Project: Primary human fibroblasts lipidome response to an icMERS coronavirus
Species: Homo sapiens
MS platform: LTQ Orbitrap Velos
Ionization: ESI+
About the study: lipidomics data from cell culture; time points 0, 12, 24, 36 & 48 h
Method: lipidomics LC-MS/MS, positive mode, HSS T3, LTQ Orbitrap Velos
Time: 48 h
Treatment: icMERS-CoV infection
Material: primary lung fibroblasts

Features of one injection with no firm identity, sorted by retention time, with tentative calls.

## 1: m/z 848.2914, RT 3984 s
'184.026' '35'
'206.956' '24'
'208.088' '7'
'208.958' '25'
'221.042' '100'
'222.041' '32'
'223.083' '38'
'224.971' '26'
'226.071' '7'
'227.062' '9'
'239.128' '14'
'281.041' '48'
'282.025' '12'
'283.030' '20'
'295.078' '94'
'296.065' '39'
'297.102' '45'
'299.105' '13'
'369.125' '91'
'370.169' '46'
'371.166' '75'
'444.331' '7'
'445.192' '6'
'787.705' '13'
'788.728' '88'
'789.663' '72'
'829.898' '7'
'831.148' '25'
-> Likely siloxane background ion. A better scan would help confirm this. Estimated probability 0.93.

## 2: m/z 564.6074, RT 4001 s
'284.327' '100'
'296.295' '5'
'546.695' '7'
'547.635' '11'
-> The ion is C38H78NO+. A better scan would help confirm this.

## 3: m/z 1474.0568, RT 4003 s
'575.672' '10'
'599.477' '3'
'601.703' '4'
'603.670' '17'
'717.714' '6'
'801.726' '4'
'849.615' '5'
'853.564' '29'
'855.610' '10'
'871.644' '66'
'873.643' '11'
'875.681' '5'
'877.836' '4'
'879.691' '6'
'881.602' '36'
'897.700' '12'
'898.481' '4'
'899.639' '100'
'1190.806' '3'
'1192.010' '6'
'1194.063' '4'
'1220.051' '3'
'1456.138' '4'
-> Tentative composition C81H152NO17P2+. What was isolated is the M+1 isotope of that ion.

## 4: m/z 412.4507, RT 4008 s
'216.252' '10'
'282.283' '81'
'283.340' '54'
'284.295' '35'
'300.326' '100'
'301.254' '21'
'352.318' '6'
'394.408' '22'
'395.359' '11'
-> Tentative composition C27H58NO+. Some main peaks are unassigned, so the spectrum may be mixed.

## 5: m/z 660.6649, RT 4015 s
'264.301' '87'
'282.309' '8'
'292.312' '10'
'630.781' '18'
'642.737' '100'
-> The ion is C44H86NO2+. A better scan would help confirm this. Some main peaks are unassigned, so the spectrum may be mixed.

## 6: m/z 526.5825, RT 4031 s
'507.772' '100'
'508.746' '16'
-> Tentative composition C35H74NO+. What was isolated is the M+2 isotope of that ion.

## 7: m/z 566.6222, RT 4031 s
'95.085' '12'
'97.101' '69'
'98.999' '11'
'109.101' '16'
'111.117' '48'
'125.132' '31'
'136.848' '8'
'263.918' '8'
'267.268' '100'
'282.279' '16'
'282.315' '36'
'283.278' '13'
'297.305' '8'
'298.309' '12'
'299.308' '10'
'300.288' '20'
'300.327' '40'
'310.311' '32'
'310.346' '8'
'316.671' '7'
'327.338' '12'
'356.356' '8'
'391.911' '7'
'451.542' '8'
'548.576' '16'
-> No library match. Candidate ion formulas, none certain: C38H80NO+ (64% of fragment height). If right, neutral C38H79NO, [M+H]+. Under C38H80NO+: fragment formulas: 310.346 C21H44N+, 300.327 C19H42NO+, 282.315 C19H40N+, 267.268 C18H35O+, 125.132 C9H17+, 111.117 C8H15+, 109.101 C8H13+, 97.101 C7H13+, 95.085 C7H11+.

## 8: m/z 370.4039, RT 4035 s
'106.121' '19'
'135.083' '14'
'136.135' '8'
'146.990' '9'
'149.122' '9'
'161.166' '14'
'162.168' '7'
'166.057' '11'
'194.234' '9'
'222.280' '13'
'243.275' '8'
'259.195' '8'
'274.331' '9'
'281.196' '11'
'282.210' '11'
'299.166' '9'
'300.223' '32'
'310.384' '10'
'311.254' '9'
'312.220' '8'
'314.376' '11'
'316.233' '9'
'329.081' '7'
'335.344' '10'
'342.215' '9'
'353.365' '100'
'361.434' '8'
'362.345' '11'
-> Tentative composition C24H52NO+.

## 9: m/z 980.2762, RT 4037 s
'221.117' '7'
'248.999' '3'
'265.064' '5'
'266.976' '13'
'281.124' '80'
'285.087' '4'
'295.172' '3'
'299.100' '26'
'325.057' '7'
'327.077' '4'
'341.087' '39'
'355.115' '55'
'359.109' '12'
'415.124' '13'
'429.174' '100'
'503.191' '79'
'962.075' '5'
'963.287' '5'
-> Likely siloxane background ion. A better scan would help confirm this. Estimated probability 0.93.

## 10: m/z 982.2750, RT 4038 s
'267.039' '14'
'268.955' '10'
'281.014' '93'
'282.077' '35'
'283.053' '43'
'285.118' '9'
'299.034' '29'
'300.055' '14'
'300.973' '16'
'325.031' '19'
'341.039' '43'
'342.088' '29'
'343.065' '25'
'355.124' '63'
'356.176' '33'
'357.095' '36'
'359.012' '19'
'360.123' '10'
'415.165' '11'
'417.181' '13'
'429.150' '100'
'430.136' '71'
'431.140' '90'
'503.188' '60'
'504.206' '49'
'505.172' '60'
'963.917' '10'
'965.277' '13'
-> Likely siloxane background ion. A better scan would help confirm this. Estimated probability 0.93.

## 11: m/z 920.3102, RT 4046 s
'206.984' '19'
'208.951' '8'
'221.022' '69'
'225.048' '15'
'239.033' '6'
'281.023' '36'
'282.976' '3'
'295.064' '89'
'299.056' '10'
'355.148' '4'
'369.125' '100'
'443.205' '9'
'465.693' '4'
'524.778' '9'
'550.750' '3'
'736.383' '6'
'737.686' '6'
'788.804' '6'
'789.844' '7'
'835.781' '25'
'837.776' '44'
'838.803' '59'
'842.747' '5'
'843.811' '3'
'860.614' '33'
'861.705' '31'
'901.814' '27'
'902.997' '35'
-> Likely siloxane background ion. A better scan would help confirm this. Estimated probability 0.93.

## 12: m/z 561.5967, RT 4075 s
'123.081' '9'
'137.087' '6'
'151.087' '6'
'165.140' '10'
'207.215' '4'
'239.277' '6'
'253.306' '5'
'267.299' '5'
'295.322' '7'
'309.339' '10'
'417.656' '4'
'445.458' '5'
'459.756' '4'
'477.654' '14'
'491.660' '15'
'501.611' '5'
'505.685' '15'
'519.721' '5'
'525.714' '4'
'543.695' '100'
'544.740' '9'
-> Tentative composition C39H77O+. This ion alone may not settle the call. Some main peaks are unassigned, so the spectrum may be mixed.

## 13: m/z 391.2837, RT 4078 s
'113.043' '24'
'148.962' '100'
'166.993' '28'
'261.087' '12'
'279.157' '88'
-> Tentative composition C24H39O4+. Some main peaks are unassigned, so the spectrum may be mixed.

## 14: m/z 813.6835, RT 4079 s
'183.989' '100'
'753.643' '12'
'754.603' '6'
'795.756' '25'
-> Tentative composition C47H94N2O6P+. A better scan would help confirm this.

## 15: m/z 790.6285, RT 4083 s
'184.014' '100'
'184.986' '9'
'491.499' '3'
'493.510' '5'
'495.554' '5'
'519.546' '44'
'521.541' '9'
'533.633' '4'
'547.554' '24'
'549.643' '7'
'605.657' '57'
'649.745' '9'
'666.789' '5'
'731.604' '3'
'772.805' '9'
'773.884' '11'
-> Tentative composition C44H89NO8P+. A better scan would help confirm this. Estimated probability 0.87.
Assigned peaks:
  605.657: C42H85O+ (C2H4NO7P lost)
